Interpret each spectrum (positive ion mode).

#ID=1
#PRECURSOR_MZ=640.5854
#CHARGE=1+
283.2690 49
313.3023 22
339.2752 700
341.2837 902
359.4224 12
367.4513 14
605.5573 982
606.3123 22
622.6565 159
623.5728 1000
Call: Ion formula probably C39H78NO5+. Retention 24.2 min.

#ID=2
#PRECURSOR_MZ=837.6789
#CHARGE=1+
146.9816 105 "C2H5NaO4P+"
614.6229 26
632.6349 24
654.6151 1000
655.6220 48
778.6074 435 "C44H86NNaO6P+ (C3H9N lost)"
779.6157 23
837.6820 39 "C47H95N2NaO6P+ (precursor)"
Call: Probably SM 42:1;O2, C47H95N2O6P, as [M+Na]+. (p = 0.83). Retention 24.3 min.

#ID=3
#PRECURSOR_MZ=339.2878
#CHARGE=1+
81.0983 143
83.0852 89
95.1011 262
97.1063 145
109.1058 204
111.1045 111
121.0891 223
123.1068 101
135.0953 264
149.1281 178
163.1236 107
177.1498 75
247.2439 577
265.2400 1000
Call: Composition C21H39O3+; not identified further. A better scan would help confirm this. Some main peaks are unassigned, so the spectrum may be mixed. Retention 23.3 min.

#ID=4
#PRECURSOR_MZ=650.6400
95.0852 12
109.1011 10
266.2843 109 "C18H36N+"
268.2999 49 "C18H38N+"
284.2946 251 "C18H38NO+"
302.3052 79 "C18H40NO2+"
349.3469 14
366.3728 29
614.6233 58 "C42H80NO+ (2 H2O lost)"
632.6340 1000 "C42H82NO2+ (H2O lost)"
633.6522 11
650.6448 41 "C42H84NO3+ (precursor)"
Call: A weak lead: Cer 42:1;O2, C42H83NO3, [M+H]+. (p = 0.67). Retention 24.6 min.

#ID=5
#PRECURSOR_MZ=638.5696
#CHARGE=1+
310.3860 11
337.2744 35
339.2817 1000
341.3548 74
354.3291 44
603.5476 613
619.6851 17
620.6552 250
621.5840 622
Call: Ion formula probably C39H76NO5+. A better scan would help confirm this. Some main peaks are unassigned, so the spectrum may be mixed. Retention 23.4 min.

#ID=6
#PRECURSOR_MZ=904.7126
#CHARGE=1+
184.0189 847
592.4753 60
721.6703 36
823.6671 169
843.7005 182 "C53H96O5P+ (CH3NO2 lost)"
844.6657 1000 "C52H93O6P+•"
845.6412 359 "C51H90O7P+ (C3H9N lost)"
846.7925 52
868.6676 34
869.8524 53
885.6616 65
886.7083 100
887.7319 68
904.7064 335 "C54H99NO7P+ (precursor)"
Call: Ion formula probably C54H99NO7P+. A better scan would help confirm this. (p = 0.74). Retention 23.9 min.

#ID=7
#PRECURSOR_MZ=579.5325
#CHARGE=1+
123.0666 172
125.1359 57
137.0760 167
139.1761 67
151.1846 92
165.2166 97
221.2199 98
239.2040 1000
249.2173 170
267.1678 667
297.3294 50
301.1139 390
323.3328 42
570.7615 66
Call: Composition C37H71O4+; not identified further. A better scan would help confirm this. Retention 24.2 min.

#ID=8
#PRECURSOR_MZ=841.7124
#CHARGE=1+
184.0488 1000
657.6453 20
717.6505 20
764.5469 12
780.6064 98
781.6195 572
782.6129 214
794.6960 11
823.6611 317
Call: Ion formula probably C49H98N2O6P+. A better scan would help confirm this. Retention 24.3 min.

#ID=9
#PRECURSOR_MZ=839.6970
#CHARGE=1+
184.0313 1000
654.6658 17
655.6747 31
656.6904 20
715.5880 13
762.6349 19
777.8365 12
778.6554 109 "C48H91O5P+•"
779.6255 691
780.6038 321
792.5376 24
810.0123 60
810.6235 46
821.6892 292 "C49H94N2O5P+ (H2O lost)"
Call: Ion C49H96N2O6P+, likely [M+H]+ of C49H95N2O6P; structure open. Class: Sphingolipids. A better scan would help confirm this. (p = 0.86). Retention 23.3 min.

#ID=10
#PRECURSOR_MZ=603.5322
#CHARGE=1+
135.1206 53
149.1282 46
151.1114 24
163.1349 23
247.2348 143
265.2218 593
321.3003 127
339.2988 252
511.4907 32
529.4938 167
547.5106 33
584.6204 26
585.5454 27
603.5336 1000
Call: Ion formula probably C39H71O4+. Retention 23.3 min.

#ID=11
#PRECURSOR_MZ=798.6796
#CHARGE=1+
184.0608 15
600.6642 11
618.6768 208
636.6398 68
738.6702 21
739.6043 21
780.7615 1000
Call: Composition C47H92NO8+; not identified further. A better scan would help confirm this. Some main peaks are unassigned, so the spectrum may be mixed. Retention 24.0 min.

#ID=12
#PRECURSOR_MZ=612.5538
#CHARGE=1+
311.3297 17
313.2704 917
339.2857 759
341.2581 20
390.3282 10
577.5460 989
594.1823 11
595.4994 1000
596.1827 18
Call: Composition C37H74NO5+; not identified further. A better scan would help confirm this. Some main peaks are unassigned, so the spectrum may be mixed. Retention 23.2 min.

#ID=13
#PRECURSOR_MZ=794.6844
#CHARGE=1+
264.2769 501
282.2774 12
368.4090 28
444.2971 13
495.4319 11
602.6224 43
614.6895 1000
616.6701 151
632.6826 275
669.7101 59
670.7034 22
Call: Composition C48H92NO7+; not identified further. A better scan would help confirm this. Retention 24.5 min.

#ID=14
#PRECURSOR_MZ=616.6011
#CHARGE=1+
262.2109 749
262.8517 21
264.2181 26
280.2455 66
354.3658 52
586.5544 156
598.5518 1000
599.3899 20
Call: Composition C41H78NO2+; not identified further. A better scan would help confirm this. Some main peaks are unassigned, so the spectrum may be mixed. Retention 24.1 min.

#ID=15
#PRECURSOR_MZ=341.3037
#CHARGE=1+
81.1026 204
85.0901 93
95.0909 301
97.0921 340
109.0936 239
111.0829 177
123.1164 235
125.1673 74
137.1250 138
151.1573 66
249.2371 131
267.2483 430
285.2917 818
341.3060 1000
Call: Ion formula probably C21H41O3+. A better scan would help confirm this. Some main peaks are unassigned, so the spectrum may be mixed. Retention 24.2 min.

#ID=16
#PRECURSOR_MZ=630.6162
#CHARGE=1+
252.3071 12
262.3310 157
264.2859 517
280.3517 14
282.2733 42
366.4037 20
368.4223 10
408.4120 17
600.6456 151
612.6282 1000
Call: Likely inorganic or metal-containing ion. (p = 0.80). Retention 24.5 min.

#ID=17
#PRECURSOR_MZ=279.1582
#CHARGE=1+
141.0578 22
149.0230 1000 "C8H5O3+ (C8H18O lost)"
209.0729 18
217.8370 24
237.8291 15
264.2223 18
272.3324 22
Call: Ion C16H23O4+, likely [M+H]+ of C16H22O4; structure open. Class: Benzene and substituted derivatives. (p = 0.74). Retention 24.5 min.
Candidates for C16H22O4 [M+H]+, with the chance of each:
- Dibutyl phthalate, CCCCOC(=O)c1ccccc1C(=O)OCCCC: 29%
- Diisobutyl phthalate, CC(C)COC(=O)c1ccccc1C(=O)OCC(C)C: 9%
- Octyl hydrogen phthalate, CCCCCCCCOC(=O)c1ccccc1C(=O)O: 7%
- something else: 55%

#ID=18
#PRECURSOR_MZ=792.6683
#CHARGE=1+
264.2593 459
282.2683 10
366.3698 14
444.3857 13
600.5887 42
612.5702 1000 "C41H74NO2+ (C7H16O5 lost)"
614.5813 147
630.5827 270 "C41H76NO3+ (C7H14O4 lost)"
667.6180 26
668.6194 13
Call: Probably HexCer 42:2;O2, C48H91NO8, as [M+H-H2O]+. A better scan would help confirm this. (p = 0.79). Retention 23.4 min.

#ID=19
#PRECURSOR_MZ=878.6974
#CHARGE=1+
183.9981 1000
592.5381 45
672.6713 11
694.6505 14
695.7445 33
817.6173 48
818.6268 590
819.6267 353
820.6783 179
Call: Ion formula probably C52H97NO7P+. A better scan would help confirm this. Some main peaks are unassigned, so the spectrum may be mixed. Retention 23.9 min.

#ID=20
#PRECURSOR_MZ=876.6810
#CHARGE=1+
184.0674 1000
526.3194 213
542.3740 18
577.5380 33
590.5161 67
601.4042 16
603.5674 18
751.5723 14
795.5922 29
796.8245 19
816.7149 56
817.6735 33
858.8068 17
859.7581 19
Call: Ion formula probably C52H95NO7P+. A better scan would help confirm this. Some main peaks are unassigned, so the spectrum may be mixed. Retention 23.7 min.

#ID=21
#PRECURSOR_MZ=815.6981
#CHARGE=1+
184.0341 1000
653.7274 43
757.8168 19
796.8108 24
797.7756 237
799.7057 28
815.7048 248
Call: Composition C47H96N2O6P+; not identified further. A better scan would help confirm this. Some main peaks are unassigned, so the spectrum may be mixed. Retention 24.6 min.

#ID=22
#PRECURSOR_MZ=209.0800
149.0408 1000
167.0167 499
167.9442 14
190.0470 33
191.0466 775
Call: Likely siloxane background ion. A better scan would help confirm this. (p = 0.93). Retention 24.1 min.

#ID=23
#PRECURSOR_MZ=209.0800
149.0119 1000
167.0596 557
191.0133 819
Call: Ion formula probably C11H13O4+. A better scan would help confirm this. Some main peaks are unassigned, so the spectrum may be mixed. Retention 24.7 min.

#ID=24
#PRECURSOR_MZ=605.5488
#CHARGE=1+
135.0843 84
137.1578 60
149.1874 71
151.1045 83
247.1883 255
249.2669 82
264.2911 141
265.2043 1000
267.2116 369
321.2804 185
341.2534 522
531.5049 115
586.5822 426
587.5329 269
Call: Ion formula probably C39H73O4+. A better scan would help confirm this. Retention 24.2 min.

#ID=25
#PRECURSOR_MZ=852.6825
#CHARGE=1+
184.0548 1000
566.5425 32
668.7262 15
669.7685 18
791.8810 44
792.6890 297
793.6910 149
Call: Ion formula probably C50H95NO7P+. A better scan would help confirm this. Retention 23.9 min.

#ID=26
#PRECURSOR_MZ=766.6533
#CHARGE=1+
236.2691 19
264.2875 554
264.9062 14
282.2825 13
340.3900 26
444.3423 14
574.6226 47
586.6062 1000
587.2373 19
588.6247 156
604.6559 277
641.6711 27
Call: Probably HexCer 40:1;O2, C46H89NO8, as [M+H-H2O]+. A better scan would help confirm this. (p = 0.79). Retention 23.5 min.

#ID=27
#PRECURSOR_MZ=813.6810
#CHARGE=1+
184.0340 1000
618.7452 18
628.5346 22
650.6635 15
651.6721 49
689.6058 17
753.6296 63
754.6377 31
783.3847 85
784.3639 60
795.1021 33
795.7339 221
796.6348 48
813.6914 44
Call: Ion formula probably C47H94N2O6P+. A better scan would help confirm this. Some main peaks are unassigned, so the spectrum may be mixed. Retention 23.8 min.

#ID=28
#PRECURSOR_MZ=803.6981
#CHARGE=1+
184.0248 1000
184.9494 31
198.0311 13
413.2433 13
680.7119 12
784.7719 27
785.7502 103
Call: A weak lead: SM 41:0;O2, C46H95N2O6P, [M+H]+. A better scan would help confirm this. (p = 0.60). Retention 24.0 min.

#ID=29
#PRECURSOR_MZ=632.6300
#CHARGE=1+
250.2531 133 "C17H32N+"
251.2564 115
262.2530 1000 "C18H32N+"
263.2562 938
264.2687 286 "C18H34N+"
265.2715 236
266.2853 43
280.2634 234 "C18H34NO+"
281.2666 224
282.2796 73 "C18H36NO+"
283.2820 55
613.6105 95
614.6210 150 "C42H80NO+ (H2O lost)"
632.6324 72 "C42H82NO2+ (precursor)"
Call: Probably Cer 42:1;O2, C42H83NO3, as [M+H-H2O]+. A better scan would help confirm this. (p = 0.72). Retention 24.5 min.

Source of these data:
Sample origin: Homo sapiens
Instrument: LTQ Velos ETD
Study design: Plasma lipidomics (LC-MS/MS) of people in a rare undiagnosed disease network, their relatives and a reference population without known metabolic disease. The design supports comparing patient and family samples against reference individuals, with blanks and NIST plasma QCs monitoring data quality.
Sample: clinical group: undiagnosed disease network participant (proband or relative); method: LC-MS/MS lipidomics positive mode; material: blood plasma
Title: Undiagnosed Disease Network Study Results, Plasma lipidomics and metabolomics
